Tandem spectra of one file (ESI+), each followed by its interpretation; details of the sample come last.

Scan(id="F1", parent_mz=183.1018, z="1+", m_z=np.array([183.102,167.070,166.086,165.091,142.050,141.055,139.075,125.060,123.044,111.044]), intensity=np.array([10000,999,417,848,427,419,1643,1361,1024,857]), annotation=["precursor","C9H11O3+ loss of CH4","","C10H13O2+ loss of H2O","","C7H9O3+ loss of C3H6","C8H11O2+ loss of C2H4O","C7H9O2+ loss of C3H6O","C7H7O2+ loss of C3H8O","C6H7O2+ loss of C4H8O"])
Annotation: C10H15O3+; most likely C10H14O3 as [M+H]+. No structure assigned. Estimated probability 0.86. Retention time: 7.1 min.

Scan(id="F2", parent_mz=463.3044, z="1+", m_z=np.array([463.303,381.154,377.192,337.274,337.162,306.251,171.063,127.037,83.086,69.070]), intensity=np.array([10000,194,131,143,191,118,114,109,105,139]), annotation=["precursor","","","C21H37O3+","C16H26NaO6+","","C6H12NaO4+","C4H8NaO3+","C6H11+","C5H9+"])
Annotation: C25H44NaO6+; most likely C25H44O6 as [M+Na]+. No structure assigned. This ion alone may not settle the call. Estimated probability 0.88. Retention time: 7.1 min.

Scan(id="F3", parent_mz=458.3481, z="1+", m_z=np.array([441.321,315.180,291.232,165.091,133.086,121.065,89.060,85.101,71.086,57.070]), intensity=np.array([3291,10000,1868,4626,5815,5737,8071,2815,4456,1936]), annotation=["C25H45O6+ loss of NH3","C16H27O6+","","C10H13O2+","","C8H9O+","","C6H13+","C5H11+","C4H9+"])
Annotation: [M+NH4]+ of C25H44O6; a weak lead is CCCCCCCCCc1ccc(OCCOCCOCCOCCOCCO)cc1 or something close to it. Likely class: Benzene and substituted derivatives. Estimated probability 0.51. Retention time: 7.1 min.
Possible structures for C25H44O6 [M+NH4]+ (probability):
- CCCCCCC(C)(C)c1ccc(OCCOCCOCCOCCOCCO)cc1 28%
- CCCCCCCCCc1ccc(OCCOCCOCCOCCOCCO)cc1 14%
- something else 58%

Scan(id="F4", parent_mz=577.3723, z="1+", m_z=np.array([310.210,309.206,261.076,253.143,217.086,191.107,175.112,173.096,135.081,101.060]), intensity=np.array([865,7368,1588,1146,762,967,806,4307,10000,1170]), annotation=["","C18H29O4+","C14H13O5+","C14H21O4+","C13H13O3+","C12H15O2+","C12H15O+","C12H13O+","C9H11O+","C5H9O2+"])
Annotation: Ion formula probably C33H53O8+. Estimated probability 0.79. Retention time: 7.1 min.

Scan(id="F5", parent_mz=335.2575, z="1+", m_z=np.array([335.258,313.070,294.061,229.960,121.101,109.101,95.086,93.070,81.070,67.054]), intensity=np.array([10000,2278,2428,3928,2256,2388,4929,2292,4429,4121]), annotation=["precursor","","","","C9H13+","C8H13+","C7H11+","C7H9+","C6H9+","C5H7+"])
Annotation: Ion formula probably C21H35O3+. Estimated probability 0.83. Retention time: 7.1 min.

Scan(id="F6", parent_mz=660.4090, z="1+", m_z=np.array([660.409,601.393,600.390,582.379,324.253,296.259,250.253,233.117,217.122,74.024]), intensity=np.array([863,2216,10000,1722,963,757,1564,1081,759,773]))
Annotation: Mass differences fit C2H4O2 to 600.390. By mass alone: 74.024 C2H4NO2+. Tentative formulas, best first: C35H59NNaO9+ (score 0.21, explains 100%); C37H58NO9+ (score 0.08, explains 92%). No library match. Retention time: 7.1 min.

Scan(id="F7", parent_mz=464.2408, z="1+", m_z=np.array([464.242,446.230,407.170,355.139,337.163,297.147,127.037,111.042,81.070]), intensity=np.array([10000,84,93,85,69,74,64,56,52]), annotation=["precursor","C26H33NNaO4+ loss of H2O","C22H26NNaO5+•","C18H22NNaO5+•","","C17H22NaO3+","C4H8NaO3+","C4H8NaO2+","C6H9+"])
Annotation: Ion formula probably C26H35NNaO5+. This ion alone may not settle the call. Estimated probability 0.85. Retention time: 7.2 min.

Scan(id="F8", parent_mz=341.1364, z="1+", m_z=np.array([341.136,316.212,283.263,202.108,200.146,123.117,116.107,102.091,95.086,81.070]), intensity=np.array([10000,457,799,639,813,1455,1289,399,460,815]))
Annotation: By mass alone: 123.117 C9H15+, 116.107 C6H14NO+, 102.091 C5H12NO+, 95.086 C7H11+, 81.070 C6H9+. No formula scored well. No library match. Retention time: 7.2 min.

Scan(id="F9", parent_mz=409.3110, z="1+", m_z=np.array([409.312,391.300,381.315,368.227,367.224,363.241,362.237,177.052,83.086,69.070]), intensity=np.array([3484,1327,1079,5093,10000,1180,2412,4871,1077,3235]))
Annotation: Ion formula probably C28H41O2+. Some main peaks are unassigned, so the spectrum may be mixed. Retention time: 7.2 min.

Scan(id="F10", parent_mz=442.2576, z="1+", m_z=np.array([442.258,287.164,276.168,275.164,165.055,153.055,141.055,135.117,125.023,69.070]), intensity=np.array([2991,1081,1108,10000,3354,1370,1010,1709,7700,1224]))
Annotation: By mass alone: 153.055 C8H9O3+, 141.055 C7H9O3+, 135.117 C10H15+, 125.023 C6H5O3+, 69.070 C5H9+. Tentative formulas, best first: C26H36NO5+ (score 0.25, explains 95%). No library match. Retention time: 7.2 min.

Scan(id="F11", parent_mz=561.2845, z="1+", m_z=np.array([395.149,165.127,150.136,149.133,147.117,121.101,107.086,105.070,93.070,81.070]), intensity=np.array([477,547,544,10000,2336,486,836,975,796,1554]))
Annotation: Tentative formulas, best first: C34H41O7+ (score 0.76, explains 93%). Assuming C34H41O7+: peaks explained: 395.149 C23H23O6+, 165.127 C11H17O+, 149.133 C11H17+, 147.117 C11H15+, 121.101 C9H13+, 107.086 C8H11+, 105.070 C8H9+, 93.070 C7H9+, 81.070 C6H9+. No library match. Retention time: 7.2 min.

Scan(id="F12", parent_mz=529.2558, z="1+", m_z=np.array([529.259,485.269,474.204,417.209,417.169,307.263,95.086,95.049,81.070,67.054]), intensity=np.array([10000,342,1478,399,581,599,315,4116,435,1058]), annotation=["precursor","","","","","","C7H11+","C6H7O+","C6H9+","C5H7+"])
Annotation: Ion formula probably C31H38NaO6+. This scan alone may not settle the call. Estimated probability 0.69. Retention time: 7.2 min.

Scan(id="F13", parent_mz=427.3226, z="1+", m_z=np.array([427.323,409.315,267.174,133.101,107.086,95.086,83.086,81.070,71.049,69.070]), intensity=np.array([5654,4355,3530,3826,4028,4124,4224,3408,3230,10000]), annotation=["precursor","","C19H23O+","C10H13+","C8H11+","C7H11+","C6H11+","C6H9+","C4H7O+","C5H9+"])
Annotation: Ion formula C28H43O3+; adduct and structure open. This scan alone may not settle the call. Estimated probability 0.90. Retention time: 7.2 min.
Possible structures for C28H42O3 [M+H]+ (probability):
- 5,8-Epidioxyergosta-6,9(11),22-trien-3-ol, CC(C)C(C)C=CC(C)C1CCC2C34C=CC5(CC(O)CCC5(C)C3=CCC12C)OO4 11%
- something else 89%

Scan(id="F14", parent_mz=275.1644, z="1+", m_z=np.array([275.164,257.081,235.169,165.055,153.055,141.055,137.060,135.117,125.023,93.070]), intensity=np.array([6548,1309,1122,1873,1777,933,1144,1749,10000,1182]), annotation=["precursor","","","C9H9O3+","C8H9O3+","C7H9O3+","C8H9O2+","C10H15+","C6H5O3+","C7H9+"])
Annotation: C17H23O3+; most likely C17H22O3 as [M+H]+. No structure assigned. Estimated probability 0.77. Retention time: 7.2 min.
Possible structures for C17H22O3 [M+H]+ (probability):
- Cc1c(O)cc(C2C(C)C=CC3CCCCC32)oc1=O 24%
- CC=CC=CCCCCC=Cc1cc(O)c(C)c(=O)o1 19%
- something else 57%

Scan(id="F15", parent_mz=497.2869, z="1+", m_z=np.array([497.286,474.179,456.168,372.221,371.219,353.209,225.076,220.095,198.113,81.070]), intensity=np.array([10000,476,629,379,2422,240,285,3250,714,255]), annotation=["precursor","","","","C21H32NaO4+","C21H30NaO3+","C11H13O5+","","","C6H9+"])
Annotation: Ion formula probably C28H42NaO6+. Estimated probability 0.73. Retention time: 7.2 min.

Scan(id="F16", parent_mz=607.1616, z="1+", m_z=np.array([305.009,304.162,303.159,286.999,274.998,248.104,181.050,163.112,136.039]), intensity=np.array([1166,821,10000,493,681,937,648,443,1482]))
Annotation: Tentative formulas, best first: C23H31N2O17+ (score 0.50, explains 96%). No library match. Retention time: 7.3 min.

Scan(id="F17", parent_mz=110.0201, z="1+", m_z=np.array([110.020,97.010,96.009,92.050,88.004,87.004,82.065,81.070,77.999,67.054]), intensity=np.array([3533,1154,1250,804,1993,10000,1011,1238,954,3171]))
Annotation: Likely magnesium adduct ion: MgC2H4N3O+. This scan alone may not settle the call. Estimated probability 0.89. Retention time: 7.3 min.

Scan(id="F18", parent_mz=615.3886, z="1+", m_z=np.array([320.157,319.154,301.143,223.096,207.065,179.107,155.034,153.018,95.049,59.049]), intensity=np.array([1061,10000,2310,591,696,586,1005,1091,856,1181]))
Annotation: Tentative formulas, best first: C36H55O8+ (score 0.82, explains 97%). The first would be C36H54O8 as [M+H]+. Assuming C36H55O8+: assigned ions: 319.154 C18H23O5+, 301.143 C18H21O4+, 223.096 C12H15O4+, 207.065 C11H11O4+, 179.107 C11H15O2+, 155.034 C7H7O4+, 153.018 C7H5O4+, 95.049 C6H7O+, 59.049 C3H7O+. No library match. Retention time: 7.3 min.

Scan(id="F19", parent_mz=484.4357, z="1+", m_z=np.array([484.436,341.324,340.321,300.290,283.263,129.091,123.117,102.091,73.028,62.060]), intensity=np.array([10000,1146,8428,789,3779,783,847,1809,2988,848]), annotation=["precursor","","C21H42NO2+","C18H38NO2+","C18H35O2+","C7H13O2+","C9H15+","C5H12NO+","C3H5O2+","C2H8NO+"])
Annotation: Ion formula probably C29H58NO4+. Estimated probability 0.88. Retention time: 7.3 min.

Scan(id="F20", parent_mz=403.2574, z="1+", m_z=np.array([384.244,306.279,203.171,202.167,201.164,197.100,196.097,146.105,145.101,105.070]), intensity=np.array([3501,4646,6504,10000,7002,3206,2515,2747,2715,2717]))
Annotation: By mass alone: 145.101 C11H13+, 105.070 C8H9+. No formula scored well. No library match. Retention time: 7.3 min.

Scan(id="F21", parent_mz=513.3187, z="1+", m_z=np.array([513.319,481.293,385.235,316.190,282.279,261.110,256.191,229.084,170.154,60.045]), intensity=np.array([10000,231,1407,223,216,881,674,257,283,587]), annotation=["precursor","C28H42NaO5+ loss of CH4O","C22H34NaO4+","","","C13H18NaO4+","","C12H14NaO3+","",""])
Annotation: Ion formula probably C29H46NaO6+. Estimated probability 0.77. Retention time: 7.3 min.

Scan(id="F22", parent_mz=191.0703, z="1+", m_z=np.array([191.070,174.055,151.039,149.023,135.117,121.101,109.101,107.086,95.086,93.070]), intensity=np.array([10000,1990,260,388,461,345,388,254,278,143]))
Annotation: Ion formula C11H11O3+; adduct and structure open. May be an in-source fragment. Retention time: 7.3 min.

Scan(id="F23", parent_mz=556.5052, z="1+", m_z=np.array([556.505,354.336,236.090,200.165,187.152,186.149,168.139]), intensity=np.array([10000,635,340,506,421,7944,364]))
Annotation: Tentative formulas, best first: C32H66N3O4+ (score 0.13, explains 87%). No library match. Retention time: 7.3 min.

Scan(id="F24", parent_mz=711.4584, z="1+", m_z=np.array([368.227,367.224,177.052]), intensity=np.array([1428,10000,4763]), annotation=["","C22H32NaO3+","C8H10NaO3+"])
Annotation: Ion formula probably C44H64NaO6+. Likely class: Prenol lipids. Estimated probability 0.72. Retention time: 7.4 min.

Scan(id="F25", parent_mz=367.2241, z="1+", m_z=np.array([367.224,178.056,177.052]), intensity=np.array([10000,386,7739]), annotation=["precursor","","C8H10NaO3+"])
Annotation: Ion formula probably C22H32NaO3+. Likely class: Prenol lipids. Estimated probability 0.81. Retention time: 7.4 min.
Possible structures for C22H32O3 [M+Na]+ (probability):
- Tricycloalternarene 4a, COC1CCC(=O)C2=C1OC1(C)CC=C(C(C)CCC=C(C)C)C1C2 19%
- Tricycloalternarene 4b, COC1CCC2=C(CC3C(C(C)CCC=C(C)C)=CCC3(C)O2)C1=O 16%
- something else 65%

Scan(id="F26", parent_mz=740.5242, z="1+", m_z=np.array([600.507,599.503,337.274,307.282,306.279,109.101,95.086,81.070,69.070,67.054]), intensity=np.array([552,2067,2756,1389,10000,605,1182,1377,548,1022]), annotation=["","C39H67O4+","C21H37O3+","","C20H36NO+","C8H13+","C7H11+","C6H9+","C5H9+","C5H7+"])
Annotation: C41H75NO8P+; most likely C41H74NO8P as [M+H]+. No structure assigned. Likely class: Glycerophospholipids. Estimated probability 0.99. Retention time: 7.4 min.
Possible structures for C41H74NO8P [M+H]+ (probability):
- LNAPE 18:2/N-18:2, CCCCCC=CCC=CCCCCCCCC(=O)NCCOP(=O)(O)OCC(O)COC(=O)CCCCCCCC=CCC=CCCCCC 30%
- something else 70%

Scan(id="F27", parent_mz=416.2419, z="1+", m_z=np.array([398.274,374.240,370.237,312.170,200.092,199.146,188.055,134.096,119.086,58.065]), intensity=np.array([4248,3235,2961,5044,4548,3064,3259,3384,4521,10000]), annotation=["","","C23H32NO3+ loss of CH2O2","","C9H14NO4+","","C7H10NO5+","C9H12N+","C9H11+","C3H8N+"])
Annotation: Ion formula probably C24H34NO5+. This scan alone may not settle the call. Estimated probability 0.83. Retention time: 7.4 min.

Scan(id="F28", parent_mz=382.2378, z="1+", m_z=np.array([382.238,341.136,340.191,338.212,314.175,302.175,296.165,270.149,239.180,81.070]), intensity=np.array([10000,4329,858,1553,2000,1138,916,916,1455,1036]), annotation=["precursor","","C21H26NO3+ loss of C3H6","C22H28NO2+ loss of C2H4O","C19H24NO3+ loss of C5H8","C18H24NO3+ loss of C6H8","C19H22NO2+ loss of C5H10O","C17H20NO2+","C18H23+","C6H9+"])
Annotation: Ion formula C24H32NO3+; adduct and structure open. Estimated probability 1.00. Retention time: 7.5 min.
Possible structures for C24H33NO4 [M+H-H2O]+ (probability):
- Altersetin, CC=CC=CC1C=CC2CC(C)CCC2C1(C)C(O)=C1C(=O)NC(C(C)O)C1=O 30%
- something else 70%

Scan(id="F29", parent_mz=440.4101, z="1+", m_z=np.array([440.410,400.249,382.238,340.321,283.263,201.164,196.097,178.086,102.091,62.060]), intensity=np.array([10000,3979,1925,6230,3774,7402,3191,1288,1421,1483]), annotation=["precursor","","","C21H42NO2+","C18H35O2+","C15H21+","","","C5H12NO+","C2H8NO+"])
Annotation: Ion formula probably C27H54NO3+. Estimated probability 0.56. Retention time: 7.5 min.
Possible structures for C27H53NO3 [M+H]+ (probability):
- CCCCCCCCCCCCCCCC(=O)OCCN1C(C)(C)CC(O)CC1(C)C (in silico) 14%
- something else 86%

Scan(id="F30", parent_mz=337.2738, z="1+", m_z=np.array([109.101,97.101,95.086,93.070,83.086,81.070,69.070,67.054,57.034,55.055]), intensity=np.array([4697,2762,8952,2471,4589,10000,6310,7136,2776,2967]), annotation=["C8H13+","C7H13+","C7H11+","C7H9+","C6H11+","C6H9+","C5H9+","C5H7+","C3H5O+","C4H7+"])
Annotation: Probably MG 18:2, C21H38O4, as [M+H-H2O]+. Estimated probability 0.70. Retention time: 7.5 min.

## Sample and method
Source: Alternaria
Acquired on: Q Exactive
Sample: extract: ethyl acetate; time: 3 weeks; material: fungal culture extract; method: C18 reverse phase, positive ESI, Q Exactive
Dataset: Chemical and Genetic Fungal Diversity
